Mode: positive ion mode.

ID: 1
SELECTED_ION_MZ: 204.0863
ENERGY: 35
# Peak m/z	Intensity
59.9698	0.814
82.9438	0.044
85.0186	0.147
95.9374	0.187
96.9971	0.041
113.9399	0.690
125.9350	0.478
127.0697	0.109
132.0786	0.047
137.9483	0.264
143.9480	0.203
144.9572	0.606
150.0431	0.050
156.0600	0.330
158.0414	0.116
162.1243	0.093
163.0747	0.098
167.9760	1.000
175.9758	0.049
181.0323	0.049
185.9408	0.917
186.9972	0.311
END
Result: Composition C8H14NO5+; not identified further. A better scan would help confirm this. Much of the strong signal is not assigned to this ion. RT = 17.3 min

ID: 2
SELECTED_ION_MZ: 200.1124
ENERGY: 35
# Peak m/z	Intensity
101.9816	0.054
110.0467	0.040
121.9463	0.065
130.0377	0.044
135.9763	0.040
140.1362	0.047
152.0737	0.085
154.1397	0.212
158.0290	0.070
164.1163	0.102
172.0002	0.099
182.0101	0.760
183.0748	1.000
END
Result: Tentative composition C6H18NO6+. Another ion of the same compound would help confirm this. Much of the strong signal is not assigned to this ion. RT = 17.4 min

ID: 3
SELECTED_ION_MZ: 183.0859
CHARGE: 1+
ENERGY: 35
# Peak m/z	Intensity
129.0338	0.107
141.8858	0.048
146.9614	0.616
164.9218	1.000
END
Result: Tentative composition C6H15O6+. A better scan would help confirm this. Much of the strong signal is not assigned to this ion. The spectrum may be mixed. RT = 17.1 min

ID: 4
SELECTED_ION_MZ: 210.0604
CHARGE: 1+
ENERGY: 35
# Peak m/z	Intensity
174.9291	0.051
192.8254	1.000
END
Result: Composition C6H12NO7+; not identified further. A better scan would help confirm this. Much of the strong signal is not assigned to this ion. RT = 17.5 min

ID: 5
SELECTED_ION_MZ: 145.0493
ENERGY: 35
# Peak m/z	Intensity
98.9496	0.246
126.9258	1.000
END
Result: Composition C6H9O4+; not identified further. A better scan would help confirm this. Much of the strong signal is not assigned to this ion. RT = 17.2 min

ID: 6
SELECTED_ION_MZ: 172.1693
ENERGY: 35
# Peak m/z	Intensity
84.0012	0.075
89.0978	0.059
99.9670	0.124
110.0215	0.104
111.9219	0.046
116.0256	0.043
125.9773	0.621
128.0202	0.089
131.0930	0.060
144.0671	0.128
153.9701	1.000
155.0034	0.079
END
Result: Tentative composition C10H22NO+. Much of the strong signal is not assigned to this ion. RT = 17.4 min

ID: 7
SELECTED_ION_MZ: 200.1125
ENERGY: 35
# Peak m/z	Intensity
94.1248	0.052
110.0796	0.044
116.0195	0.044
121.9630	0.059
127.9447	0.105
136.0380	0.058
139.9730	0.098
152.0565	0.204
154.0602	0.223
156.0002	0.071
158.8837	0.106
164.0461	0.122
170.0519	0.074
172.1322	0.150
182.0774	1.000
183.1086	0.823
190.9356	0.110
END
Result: Tentative composition C6H18NO6+. Another ion of the same compound would help confirm this. RT = 16.9 min

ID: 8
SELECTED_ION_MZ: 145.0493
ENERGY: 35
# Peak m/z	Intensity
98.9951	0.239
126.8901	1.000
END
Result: Tentative composition C6H9O4+. Much of the strong signal is not assigned to this ion. RT = 16.8 min

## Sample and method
Listed for the study as a whole: Petroselinum crispum, blank sample
Mass spectrometer: LTQ-FT (Thermo Fisher Scientific)
Sample: cultivar: Paramount; treatment: greenhouse grown; organism: Petroselinum crispum; tissue: shoot
Dataset: LC-MS analysis of parsley
